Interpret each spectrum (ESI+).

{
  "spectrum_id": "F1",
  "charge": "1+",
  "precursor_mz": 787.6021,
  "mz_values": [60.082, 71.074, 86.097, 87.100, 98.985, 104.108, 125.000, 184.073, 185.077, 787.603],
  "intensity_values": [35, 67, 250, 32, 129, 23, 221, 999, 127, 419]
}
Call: Composition C44H85NO8P+; not identified further. Likely class: Glycerophospholipids. What was isolated is the M+1 isotope of that ion. Retention time: 3.3 min.

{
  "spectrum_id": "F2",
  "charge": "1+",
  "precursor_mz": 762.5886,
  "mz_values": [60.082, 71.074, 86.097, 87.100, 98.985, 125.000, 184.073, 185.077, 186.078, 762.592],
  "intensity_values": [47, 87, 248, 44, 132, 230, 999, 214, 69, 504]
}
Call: Tentative composition C42H83NO8P+. What was isolated is the M+2 isotope of that ion. Retention time: 3.8 min.

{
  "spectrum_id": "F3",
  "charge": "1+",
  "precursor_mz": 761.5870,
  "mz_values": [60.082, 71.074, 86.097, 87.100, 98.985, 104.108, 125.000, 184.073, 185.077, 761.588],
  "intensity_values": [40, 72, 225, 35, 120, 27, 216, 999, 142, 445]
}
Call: Composition C42H83NO8P+; not identified further. Likely class: Glycerophospholipids. What was isolated is the M+1 isotope of that ion. Retention time: 3.2 min.

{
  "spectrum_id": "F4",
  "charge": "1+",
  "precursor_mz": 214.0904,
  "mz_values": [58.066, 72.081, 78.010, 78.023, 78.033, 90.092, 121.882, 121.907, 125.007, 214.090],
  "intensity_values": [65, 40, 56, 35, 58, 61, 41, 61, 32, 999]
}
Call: Formula: undetermined. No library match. Retention time: 5.9 min.

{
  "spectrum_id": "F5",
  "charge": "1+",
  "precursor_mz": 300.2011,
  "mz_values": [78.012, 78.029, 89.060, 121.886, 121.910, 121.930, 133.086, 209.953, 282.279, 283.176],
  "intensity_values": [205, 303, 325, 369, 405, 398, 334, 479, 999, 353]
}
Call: Neutral losses: NH3 to 283.176. Composition C12H30NO7+; not identified further. This ion alone may not settle the call. Some main peaks are unassigned, so the spectrum may be mixed. Retention time: 3.3 min.

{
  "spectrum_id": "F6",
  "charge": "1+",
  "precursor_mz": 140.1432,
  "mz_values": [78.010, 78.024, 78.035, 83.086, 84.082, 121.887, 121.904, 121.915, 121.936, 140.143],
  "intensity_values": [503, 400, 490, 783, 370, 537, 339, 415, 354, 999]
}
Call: Neutral losses: C4H8 to 84.082. Tentative composition C9H18N+. Some main peaks are unassigned, so the spectrum may be mixed. Retention time: 5.3 min.

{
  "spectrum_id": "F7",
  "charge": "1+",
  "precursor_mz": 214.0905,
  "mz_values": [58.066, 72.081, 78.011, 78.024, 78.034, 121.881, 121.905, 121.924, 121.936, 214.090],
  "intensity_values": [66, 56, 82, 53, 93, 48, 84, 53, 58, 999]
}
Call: Formula: undetermined. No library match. Retention time: 4.7 min.

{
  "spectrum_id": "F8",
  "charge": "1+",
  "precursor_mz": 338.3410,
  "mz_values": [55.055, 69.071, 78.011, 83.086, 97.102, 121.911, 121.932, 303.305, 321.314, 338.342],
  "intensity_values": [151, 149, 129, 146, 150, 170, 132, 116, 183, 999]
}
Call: Composition C22H44NO+; not identified further. Retention time: 3.6 min.

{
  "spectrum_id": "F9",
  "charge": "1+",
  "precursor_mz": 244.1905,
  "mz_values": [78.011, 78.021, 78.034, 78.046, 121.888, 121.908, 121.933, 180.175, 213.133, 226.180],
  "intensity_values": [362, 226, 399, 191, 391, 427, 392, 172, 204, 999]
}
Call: Neutral losses: CH2O2 + H2O to 180.175. Composition C13H26NO3+; not identified further. Some main peaks are unassigned, so the spectrum may be mixed. Retention time: 3.0 min.

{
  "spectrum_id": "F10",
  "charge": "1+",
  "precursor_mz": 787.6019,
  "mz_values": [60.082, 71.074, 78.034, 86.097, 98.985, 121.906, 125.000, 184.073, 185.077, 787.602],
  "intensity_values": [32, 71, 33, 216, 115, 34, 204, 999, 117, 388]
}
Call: Tentative composition C44H85NO8P+. What was isolated is the M+1 isotope of that ion. Retention time: 6.3 min.

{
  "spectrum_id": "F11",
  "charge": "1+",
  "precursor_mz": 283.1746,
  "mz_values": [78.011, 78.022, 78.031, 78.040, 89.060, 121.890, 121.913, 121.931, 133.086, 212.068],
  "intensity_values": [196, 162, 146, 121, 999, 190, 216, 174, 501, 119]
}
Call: Tentatively Hexaethylene glycol, OCCOCCOCCOCCOCCOCCO (C12H26O7, [M+H]+). Likely class: Organooxygen compounds. Retention time: 3.3 min.
Structure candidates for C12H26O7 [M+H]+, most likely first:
- Hexaethylene glycol, OCCOCCOCCOCCOCCOCCO 0.58
- COC(COCCOCCOCCOCCO)OC 0.03
- none of these 0.39

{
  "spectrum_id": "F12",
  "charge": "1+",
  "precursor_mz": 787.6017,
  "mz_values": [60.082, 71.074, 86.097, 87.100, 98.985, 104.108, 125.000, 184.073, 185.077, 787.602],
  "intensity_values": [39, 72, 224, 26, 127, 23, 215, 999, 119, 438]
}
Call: Composition C44H85NO8P+; not identified further. Likely class: Glycerophospholipids. What was isolated is the M+1 isotope of that ion. Retention time: 4.3 min.

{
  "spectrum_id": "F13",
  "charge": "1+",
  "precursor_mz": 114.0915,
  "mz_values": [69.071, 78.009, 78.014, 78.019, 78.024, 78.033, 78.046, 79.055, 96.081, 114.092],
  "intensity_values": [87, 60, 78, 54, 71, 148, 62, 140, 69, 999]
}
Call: Neutral losses: H2O to 96.081, H2O + NH3 to 79.055, CH3NO to 69.071. Composition C6H12NO+; not identified further. A better scan would help confirm this. Retention time: 3.4 min.

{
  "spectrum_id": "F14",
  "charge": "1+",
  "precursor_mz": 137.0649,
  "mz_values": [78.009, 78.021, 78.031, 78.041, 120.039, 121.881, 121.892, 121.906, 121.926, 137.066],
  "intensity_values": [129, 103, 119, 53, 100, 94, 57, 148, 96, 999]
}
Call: Neutral losses: NH3 to 120.039. Formula: undetermined. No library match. Retention time: 6.1 min.

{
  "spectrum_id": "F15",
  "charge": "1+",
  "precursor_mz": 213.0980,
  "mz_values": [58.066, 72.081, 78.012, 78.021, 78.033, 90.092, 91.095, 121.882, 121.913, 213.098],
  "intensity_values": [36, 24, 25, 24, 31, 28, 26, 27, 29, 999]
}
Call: Composition C7H18NO4S+; not identified further. What was isolated is the M+1 isotope of that ion. Retention time: 5.5 min.

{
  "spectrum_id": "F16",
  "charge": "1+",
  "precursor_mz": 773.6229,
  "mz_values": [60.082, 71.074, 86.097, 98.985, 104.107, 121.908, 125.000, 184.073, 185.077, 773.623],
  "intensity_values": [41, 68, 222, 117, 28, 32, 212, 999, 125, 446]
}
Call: [M+H]+ of PC O-36:2, C44H86NO7P. What was isolated is the M+1 isotope of that ion. Retention time: 3.7 min.

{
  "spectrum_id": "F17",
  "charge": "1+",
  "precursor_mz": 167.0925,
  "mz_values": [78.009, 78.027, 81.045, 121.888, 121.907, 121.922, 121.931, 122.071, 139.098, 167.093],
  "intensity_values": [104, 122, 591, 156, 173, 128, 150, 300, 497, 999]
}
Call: Neutral losses: CO to 139.098, CH3NO to 122.071. Tentative composition C7H11N4O+. Retention time: 4.5 min.
Structure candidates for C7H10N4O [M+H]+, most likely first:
- 4-amino-5-formamidomethyl-2-methylpyrimidine, Cc1ncc(CNC=O)c(N)n1 0.34
- Cc1cnc(CNC=O)nc1N (in silico) 0.03
- none of these 0.63

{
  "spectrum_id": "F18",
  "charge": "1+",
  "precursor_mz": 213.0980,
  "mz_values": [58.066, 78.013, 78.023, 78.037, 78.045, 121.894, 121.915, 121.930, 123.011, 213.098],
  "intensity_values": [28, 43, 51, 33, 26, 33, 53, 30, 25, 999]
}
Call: Composition C7H18NO4S+; not identified further. What was isolated is the M+1 isotope of that ion. Retention time: 4.3 min.

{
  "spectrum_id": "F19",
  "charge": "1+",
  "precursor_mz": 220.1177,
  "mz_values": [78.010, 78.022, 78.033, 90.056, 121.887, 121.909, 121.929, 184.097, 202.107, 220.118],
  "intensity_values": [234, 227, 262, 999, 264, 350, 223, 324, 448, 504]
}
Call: Neutral losses: 2 H2O to 184.097. Tentatively pantothenic acid, CC(C)(CO)C(O)C(=O)NCCC(=O)O (C9H17NO5, [M+H]+). Retention time: 6.0 min.

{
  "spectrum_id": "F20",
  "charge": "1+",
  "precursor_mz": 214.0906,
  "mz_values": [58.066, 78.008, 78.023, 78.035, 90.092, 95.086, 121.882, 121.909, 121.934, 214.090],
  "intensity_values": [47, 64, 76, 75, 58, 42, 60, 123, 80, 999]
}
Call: Formula: undetermined. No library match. Retention time: 3.1 min.

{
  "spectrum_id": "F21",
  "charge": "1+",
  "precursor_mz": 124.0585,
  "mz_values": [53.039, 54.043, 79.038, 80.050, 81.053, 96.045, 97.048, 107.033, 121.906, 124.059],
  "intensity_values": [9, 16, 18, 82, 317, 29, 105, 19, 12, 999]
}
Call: Neutral losses: HCN to 97.048, HNCO to 81.053. Formula: undetermined. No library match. Retention time: 4.4 min.

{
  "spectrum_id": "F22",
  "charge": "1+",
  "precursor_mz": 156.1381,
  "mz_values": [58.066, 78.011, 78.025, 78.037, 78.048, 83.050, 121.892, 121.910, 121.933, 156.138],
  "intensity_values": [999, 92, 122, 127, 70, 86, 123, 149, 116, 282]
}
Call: Tentatively Triacetonamine, CC1(C)CC(=O)CC(C)(C)N1 (C9H17NO, [M+H]+). Likely class: Piperidines. Retention time: 3.2 min.
Structure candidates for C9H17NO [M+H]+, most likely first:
- Triacetonamine, CC1(C)CC(=O)CC(C)(C)N1 0.67
- none of these 0.33

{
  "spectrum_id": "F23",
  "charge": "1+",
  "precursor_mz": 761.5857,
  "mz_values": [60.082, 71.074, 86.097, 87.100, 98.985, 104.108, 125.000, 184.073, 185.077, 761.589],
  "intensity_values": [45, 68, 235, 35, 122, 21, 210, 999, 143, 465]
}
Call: Composition C42H83NO8P+; not identified further. Likely class: Glycerophospholipids. What was isolated is the M+1 isotope of that ion. Retention time: 4.4 min.

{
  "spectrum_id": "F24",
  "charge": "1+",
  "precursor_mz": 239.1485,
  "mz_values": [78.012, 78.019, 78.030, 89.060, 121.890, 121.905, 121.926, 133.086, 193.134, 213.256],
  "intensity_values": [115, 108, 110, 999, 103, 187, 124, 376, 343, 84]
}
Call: Tentatively pentaethylene glycol, OCCOCCOCCOCCOCCO or a related isomer (C10H22O6, [M+H]+). Likely class: Organooxygen compounds. Retention time: 3.3 min.
Structure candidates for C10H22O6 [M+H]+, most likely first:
- pentaethylene glycol, OCCOCCOCCOCCOCCO 0.47
- none of these 0.53

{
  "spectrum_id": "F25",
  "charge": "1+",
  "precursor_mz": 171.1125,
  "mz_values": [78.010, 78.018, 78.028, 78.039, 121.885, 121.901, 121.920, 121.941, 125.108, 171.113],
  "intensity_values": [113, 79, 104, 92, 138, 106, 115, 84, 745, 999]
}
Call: Neutral losses: CH2O2 to 125.108. Likely formula C8H14N2O2 ([M+H]+, ion C8H15N2O2+). Likely class: Carboxylic acids and derivatives. Retention time: 4.1 min.

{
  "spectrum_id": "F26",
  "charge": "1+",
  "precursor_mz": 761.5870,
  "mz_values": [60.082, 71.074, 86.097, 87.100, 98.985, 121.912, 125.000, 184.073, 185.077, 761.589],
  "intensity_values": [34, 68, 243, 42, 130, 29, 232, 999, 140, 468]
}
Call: Composition C42H83NO8P+; not identified further. Likely class: Glycerophospholipids. What was isolated is the M+1 isotope of that ion. Retention time: 5.4 min.

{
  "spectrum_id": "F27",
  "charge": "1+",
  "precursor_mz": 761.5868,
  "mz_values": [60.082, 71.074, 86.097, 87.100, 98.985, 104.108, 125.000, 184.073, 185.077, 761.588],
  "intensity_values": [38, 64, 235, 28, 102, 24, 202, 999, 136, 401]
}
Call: Composition C42H83NO8P+; not identified further. Likely class: Glycerophospholipids. What was isolated is the M+1 isotope of that ion. Retention time: 4.8 min.

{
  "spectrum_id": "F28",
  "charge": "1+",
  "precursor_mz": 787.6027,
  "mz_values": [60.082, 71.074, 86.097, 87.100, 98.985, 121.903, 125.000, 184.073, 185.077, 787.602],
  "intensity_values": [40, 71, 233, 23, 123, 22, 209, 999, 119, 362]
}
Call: Composition C44H85NO8P+; not identified further. Likely class: Glycerophospholipids. What was isolated is the M+1 isotope of that ion. Retention time: 5.0 min.

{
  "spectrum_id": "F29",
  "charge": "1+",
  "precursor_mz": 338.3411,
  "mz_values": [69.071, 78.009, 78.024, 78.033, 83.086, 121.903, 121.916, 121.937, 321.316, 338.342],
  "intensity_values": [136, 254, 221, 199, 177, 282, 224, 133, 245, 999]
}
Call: Tentative composition C22H44NO+. Retention time: 5.0 min.

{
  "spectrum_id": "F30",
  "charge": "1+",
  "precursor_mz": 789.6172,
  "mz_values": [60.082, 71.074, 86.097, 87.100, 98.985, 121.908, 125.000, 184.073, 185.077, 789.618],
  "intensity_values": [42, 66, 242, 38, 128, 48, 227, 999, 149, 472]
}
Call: [M+H]+ of PC 36:1, C44H86NO8P. What was isolated is the M+1 isotope of that ion. Retention time: 3.5 min.

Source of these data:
Source: Mus musculus
Acquired on: Thermo Q Exactive HF hybrid Orbitrap
Material: cultured cells
Treatment: vehicle (control)
Sample metadata: chromatography: HILIC; SeQuant ZIC- pHILIC (150 x 2.1mm, 5um); vehicle: Vehicle
Data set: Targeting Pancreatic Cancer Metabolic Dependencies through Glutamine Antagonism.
